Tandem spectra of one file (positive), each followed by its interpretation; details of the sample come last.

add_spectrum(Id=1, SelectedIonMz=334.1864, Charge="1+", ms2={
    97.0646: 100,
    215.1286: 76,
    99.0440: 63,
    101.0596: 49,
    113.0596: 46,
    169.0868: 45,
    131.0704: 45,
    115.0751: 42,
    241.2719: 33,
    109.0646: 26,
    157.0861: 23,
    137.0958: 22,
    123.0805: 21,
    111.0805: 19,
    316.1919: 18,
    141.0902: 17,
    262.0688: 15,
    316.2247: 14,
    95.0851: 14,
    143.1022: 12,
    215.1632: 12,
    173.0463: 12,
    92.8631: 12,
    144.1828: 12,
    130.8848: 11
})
Tentative composition C15H28NO7+. This spectrum alone may not be enough to confirm it. RT = 9.2 min.
Assigned peaks: 95.0851: C7H11+; 97.0646: C6H9O+; 99.0440: C5H7O2+; 101.0596: C5H9O2+; 109.0646: C7H9O+; 111.0805: C7H11O+; 113.0596: C6H9O2+; 115.0751: C6H11O2+; 123.0805: C8H11O+; 131.0704: C6H11O3+; 137.0958: C9H13O+ loss of C6H15NO6; 141.0902: C8H13O2+ loss of C7H15NO5; 157.0861: C8H13O3+ loss of C7H15NO4; 169.0868: C9H13O3+ loss of C6H15NO4; 173.0463: C10H7NO2+•; 215.1286: C11H19O4+ loss of C4H9NO3

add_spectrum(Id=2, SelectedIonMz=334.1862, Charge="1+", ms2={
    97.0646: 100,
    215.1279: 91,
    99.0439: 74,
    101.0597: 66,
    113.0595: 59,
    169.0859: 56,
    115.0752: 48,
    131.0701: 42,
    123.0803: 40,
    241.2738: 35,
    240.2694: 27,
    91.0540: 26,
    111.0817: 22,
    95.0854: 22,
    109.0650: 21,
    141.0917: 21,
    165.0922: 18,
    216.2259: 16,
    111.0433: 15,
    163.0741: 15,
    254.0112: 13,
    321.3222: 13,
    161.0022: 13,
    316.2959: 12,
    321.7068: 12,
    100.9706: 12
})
Tentative composition C15H28NO7+. This spectrum alone may not be enough to confirm it. RT = 9.1 min.
Assigned peaks: 91.0540: C7H7+; 95.0854: C7H11+; 97.0646: C6H9O+; 99.0439: C5H7O2+; 101.0597: C5H9O2+; 109.0650: C7H9O+; 111.0433: C6H7O2+; 113.0595: C6H9O2+; 115.0752: C6H11O2+; 123.0803: C8H11O+; 131.0701: C6H11O3+; 141.0917: C8H13O2+ loss of C7H15NO5; 169.0859: C9H13O3+ loss of C6H15NO4; 215.1279: C11H19O4+ loss of C4H9NO3

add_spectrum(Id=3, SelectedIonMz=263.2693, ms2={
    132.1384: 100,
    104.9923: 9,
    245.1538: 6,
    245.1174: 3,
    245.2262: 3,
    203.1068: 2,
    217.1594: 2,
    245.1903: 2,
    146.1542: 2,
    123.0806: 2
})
Tentative composition C14H35N2O2+. RT = 9.1 min.
Assigned peaks: 132.1384: C7H18NO+ loss of C7H17NO

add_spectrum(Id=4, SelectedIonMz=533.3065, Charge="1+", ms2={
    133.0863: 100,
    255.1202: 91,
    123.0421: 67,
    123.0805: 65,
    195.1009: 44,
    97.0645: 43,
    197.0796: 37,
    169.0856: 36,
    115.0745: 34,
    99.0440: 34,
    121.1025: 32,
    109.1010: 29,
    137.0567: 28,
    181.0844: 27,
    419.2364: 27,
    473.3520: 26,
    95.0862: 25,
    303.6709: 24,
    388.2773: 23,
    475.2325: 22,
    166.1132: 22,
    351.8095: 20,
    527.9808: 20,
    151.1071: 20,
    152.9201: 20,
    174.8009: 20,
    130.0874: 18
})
Tentative composition C28H46NaO8+. This scan alone may not settle the call. RT = 9.0 min.
Assigned peaks: 95.0862: C7H11+; 97.0645: C6H9O+; 99.0440: C5H7O2+; 109.1010: C8H13+; 115.0745: C6H11O2+; 123.0421: C5H8NaO2+; 123.0805: C8H11O+; 137.0567: C6H10NaO2+; 169.0856: C9H13O3+; 181.0844: C8H14NaO3+; 195.1009: C11H15O3+; 255.1202: C11H20NaO5+

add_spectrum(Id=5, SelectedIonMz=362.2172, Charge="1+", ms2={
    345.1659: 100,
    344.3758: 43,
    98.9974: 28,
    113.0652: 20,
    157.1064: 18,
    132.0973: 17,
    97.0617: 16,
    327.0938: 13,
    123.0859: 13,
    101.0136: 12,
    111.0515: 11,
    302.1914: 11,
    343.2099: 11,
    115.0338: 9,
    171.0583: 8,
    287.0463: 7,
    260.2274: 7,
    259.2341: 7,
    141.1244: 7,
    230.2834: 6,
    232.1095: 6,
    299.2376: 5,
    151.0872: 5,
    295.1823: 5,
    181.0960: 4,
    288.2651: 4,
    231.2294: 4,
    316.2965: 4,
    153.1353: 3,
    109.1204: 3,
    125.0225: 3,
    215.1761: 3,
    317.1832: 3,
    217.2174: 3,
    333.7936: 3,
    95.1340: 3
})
The ion is C17H32NO7+. This scan alone may not settle the call. Much of the strong signal is not assigned to this ion. RT = 9.1 min

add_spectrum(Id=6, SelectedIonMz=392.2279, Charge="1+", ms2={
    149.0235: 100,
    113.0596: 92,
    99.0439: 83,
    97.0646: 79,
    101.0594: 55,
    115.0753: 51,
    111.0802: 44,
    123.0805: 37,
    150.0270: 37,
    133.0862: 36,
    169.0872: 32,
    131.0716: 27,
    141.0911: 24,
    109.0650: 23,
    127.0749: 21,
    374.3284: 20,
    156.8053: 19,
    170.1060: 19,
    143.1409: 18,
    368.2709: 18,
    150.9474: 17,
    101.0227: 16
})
Tentative composition C18H34NO8+. This scan alone may not settle the call. RT = 9.0 min.
Assigned peaks: 97.0646: C6H9O+; 99.0439: C5H7O2+; 101.0227: C4H5O3+; 101.0594: C5H9O2+; 109.0650: C7H9O+; 111.0802: C7H11O+; 113.0596: C6H9O2+; 115.0753: C6H11O2+; 123.0805: C8H11O+; 127.0749: C7H11O2+; 133.0862: C6H13O3+; 141.0911: C8H13O2+; 149.0235: C8H5O3+

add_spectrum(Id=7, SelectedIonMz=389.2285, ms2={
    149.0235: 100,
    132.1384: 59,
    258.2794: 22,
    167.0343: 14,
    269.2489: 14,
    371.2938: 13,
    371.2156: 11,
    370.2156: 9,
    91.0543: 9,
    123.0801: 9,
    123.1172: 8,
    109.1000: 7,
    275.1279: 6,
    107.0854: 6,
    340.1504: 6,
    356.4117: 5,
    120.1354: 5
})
Fragments with one fitting formula: 132.1384 C7H18NO+, 123.1172 C9H15+, 123.0801 C8H11O+, 107.0854 C8H11+, 91.0543 C7H7+. No formula scored well. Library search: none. RT = 9.4 min

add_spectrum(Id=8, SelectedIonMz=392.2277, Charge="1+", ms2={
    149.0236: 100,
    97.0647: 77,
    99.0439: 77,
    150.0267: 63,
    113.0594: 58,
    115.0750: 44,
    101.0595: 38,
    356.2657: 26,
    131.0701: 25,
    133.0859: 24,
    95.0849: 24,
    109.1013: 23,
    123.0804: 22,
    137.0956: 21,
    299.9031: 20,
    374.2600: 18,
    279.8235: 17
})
Tentative composition C18H34NO8+. This scan alone may not settle the call. RT = 9.3 min.
Assigned peaks: 95.0849: C7H11+; 97.0647: C6H9O+; 99.0439: C5H7O2+; 101.0595: C5H9O2+; 109.1013: C8H13+; 113.0594: C6H9O2+; 115.0750: C6H11O2+; 123.0804: C8H11O+; 131.0701: C6H11O3+; 133.0859: C6H13O3+; 137.0956: C9H13O+; 149.0236: C8H5O3+

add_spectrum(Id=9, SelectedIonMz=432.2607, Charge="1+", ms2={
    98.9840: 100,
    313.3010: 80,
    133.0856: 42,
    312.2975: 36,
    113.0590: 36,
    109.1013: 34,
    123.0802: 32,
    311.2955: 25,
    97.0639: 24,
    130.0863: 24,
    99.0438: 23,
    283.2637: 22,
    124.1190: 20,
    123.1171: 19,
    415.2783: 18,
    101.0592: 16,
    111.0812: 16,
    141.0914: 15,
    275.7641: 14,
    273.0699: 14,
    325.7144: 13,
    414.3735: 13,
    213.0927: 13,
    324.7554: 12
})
Fragments with one fitting formula: 141.0914 C8H13O2+, 133.0856 C6H13O3+, 130.0863 C6H12NO2+, 123.1171 C9H15+, 123.0802 C8H11O+, 109.1013 C8H13+, 99.0438 C5H7O2+. No formula scored well. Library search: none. RT = 9.4 min

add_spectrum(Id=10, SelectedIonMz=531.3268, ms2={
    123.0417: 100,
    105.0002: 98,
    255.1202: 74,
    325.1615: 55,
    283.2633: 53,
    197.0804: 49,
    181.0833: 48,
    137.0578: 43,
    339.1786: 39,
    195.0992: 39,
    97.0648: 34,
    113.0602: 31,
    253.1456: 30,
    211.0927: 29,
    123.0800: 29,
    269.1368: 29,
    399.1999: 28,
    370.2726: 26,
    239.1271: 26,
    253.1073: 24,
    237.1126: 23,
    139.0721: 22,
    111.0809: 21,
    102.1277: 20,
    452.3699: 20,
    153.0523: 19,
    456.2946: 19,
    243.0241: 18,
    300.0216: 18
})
Mass differences fit C2H5NO2 to 456.2946. Fragments with one fitting formula: 123.0800 C8H11O+, 113.0602 C6H9O2+, 111.0809 C7H11O+, 102.1277 C6H16N+, 97.0648 C6H9O+. No formula scored well. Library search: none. RT = 9.4 min

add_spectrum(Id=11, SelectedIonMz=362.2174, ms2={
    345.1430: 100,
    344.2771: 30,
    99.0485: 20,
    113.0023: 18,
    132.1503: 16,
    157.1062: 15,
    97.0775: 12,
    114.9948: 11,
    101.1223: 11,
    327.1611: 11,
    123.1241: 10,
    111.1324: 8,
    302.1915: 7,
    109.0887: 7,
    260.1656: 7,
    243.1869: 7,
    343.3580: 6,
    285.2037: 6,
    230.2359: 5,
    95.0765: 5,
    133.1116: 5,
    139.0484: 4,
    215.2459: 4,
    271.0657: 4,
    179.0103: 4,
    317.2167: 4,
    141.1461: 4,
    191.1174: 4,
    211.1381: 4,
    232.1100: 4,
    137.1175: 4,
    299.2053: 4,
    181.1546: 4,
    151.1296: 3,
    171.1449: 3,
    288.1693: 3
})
The ion is C17H32NO7+. This scan alone may not settle the call. Much of the strong signal is not assigned to this ion. RT = 9.3 min

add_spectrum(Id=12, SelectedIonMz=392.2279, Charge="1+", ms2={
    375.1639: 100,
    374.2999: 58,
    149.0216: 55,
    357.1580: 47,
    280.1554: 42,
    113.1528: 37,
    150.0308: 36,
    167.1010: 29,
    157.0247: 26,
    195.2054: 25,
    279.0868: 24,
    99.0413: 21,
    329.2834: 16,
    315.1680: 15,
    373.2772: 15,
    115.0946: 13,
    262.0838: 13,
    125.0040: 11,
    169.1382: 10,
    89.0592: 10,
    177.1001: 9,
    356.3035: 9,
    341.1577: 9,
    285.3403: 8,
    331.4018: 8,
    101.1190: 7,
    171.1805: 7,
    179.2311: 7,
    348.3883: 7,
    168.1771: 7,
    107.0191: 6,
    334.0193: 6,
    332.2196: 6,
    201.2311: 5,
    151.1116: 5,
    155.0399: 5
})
Tentative composition C18H34NO8+. This scan alone may not settle the call. Much of the strong signal is not assigned to this ion. RT = 9.0 min

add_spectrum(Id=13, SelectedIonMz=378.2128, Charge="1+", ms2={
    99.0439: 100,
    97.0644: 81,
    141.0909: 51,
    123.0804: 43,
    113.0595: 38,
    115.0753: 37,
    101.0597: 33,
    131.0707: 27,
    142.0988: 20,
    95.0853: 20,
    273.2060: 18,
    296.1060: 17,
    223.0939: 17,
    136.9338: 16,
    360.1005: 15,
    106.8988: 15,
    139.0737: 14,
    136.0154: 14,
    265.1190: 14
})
Tentative composition C17H32NO8+. This spectrum alone may not be enough to confirm it. RT = 9.2 min.
Assigned peaks: 95.0853: C7H11+; 97.0644: C6H9O+; 99.0439: C5H7O2+; 101.0597: C5H9O2+; 113.0595: C6H9O2+; 115.0753: C6H11O2+; 123.0804: C8H11O+; 131.0707: C6H11O3+; 136.0154: C7H4O3+•; 141.0909: C8H13O2+; 273.2060: C15H29O4+ loss of C2H3NO4

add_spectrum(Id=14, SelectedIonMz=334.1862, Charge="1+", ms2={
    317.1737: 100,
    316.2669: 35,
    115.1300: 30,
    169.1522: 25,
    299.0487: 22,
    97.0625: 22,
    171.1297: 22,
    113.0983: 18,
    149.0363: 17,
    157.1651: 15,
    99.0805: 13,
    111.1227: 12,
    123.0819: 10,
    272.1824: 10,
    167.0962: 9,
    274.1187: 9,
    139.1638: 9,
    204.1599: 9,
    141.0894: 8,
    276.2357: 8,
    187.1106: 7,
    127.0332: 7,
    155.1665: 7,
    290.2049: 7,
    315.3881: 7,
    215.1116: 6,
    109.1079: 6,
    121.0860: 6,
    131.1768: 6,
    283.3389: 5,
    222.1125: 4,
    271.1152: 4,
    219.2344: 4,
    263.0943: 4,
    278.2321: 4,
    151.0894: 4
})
Fragments with one fitting formula: 121.0860 C5H13O3+, 99.0805 C6H11O+. No formula scored well. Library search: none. RT = 9.1 min

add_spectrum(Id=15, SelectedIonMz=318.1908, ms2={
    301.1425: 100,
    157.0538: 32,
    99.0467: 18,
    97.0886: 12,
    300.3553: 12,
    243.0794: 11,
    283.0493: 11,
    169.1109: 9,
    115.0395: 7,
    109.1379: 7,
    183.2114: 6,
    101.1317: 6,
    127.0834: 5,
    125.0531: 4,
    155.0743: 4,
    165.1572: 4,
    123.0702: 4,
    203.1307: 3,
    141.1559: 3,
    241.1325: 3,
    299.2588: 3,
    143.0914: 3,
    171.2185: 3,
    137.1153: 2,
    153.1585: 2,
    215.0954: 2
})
The ion is C15H28NO6+. This scan alone may not settle the call. Much of the strong signal is not assigned to this ion. RT = 9.1 min

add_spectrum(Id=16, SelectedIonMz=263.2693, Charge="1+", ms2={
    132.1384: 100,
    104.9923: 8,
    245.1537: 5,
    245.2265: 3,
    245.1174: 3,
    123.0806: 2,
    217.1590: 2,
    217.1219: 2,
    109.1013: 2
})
Tentative composition C14H35N2O2+. RT = 9.3 min.
Assigned peaks: 132.1384: C7H18NO+ loss of C7H17NO

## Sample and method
MS platform: LTQ Velos ETD
Study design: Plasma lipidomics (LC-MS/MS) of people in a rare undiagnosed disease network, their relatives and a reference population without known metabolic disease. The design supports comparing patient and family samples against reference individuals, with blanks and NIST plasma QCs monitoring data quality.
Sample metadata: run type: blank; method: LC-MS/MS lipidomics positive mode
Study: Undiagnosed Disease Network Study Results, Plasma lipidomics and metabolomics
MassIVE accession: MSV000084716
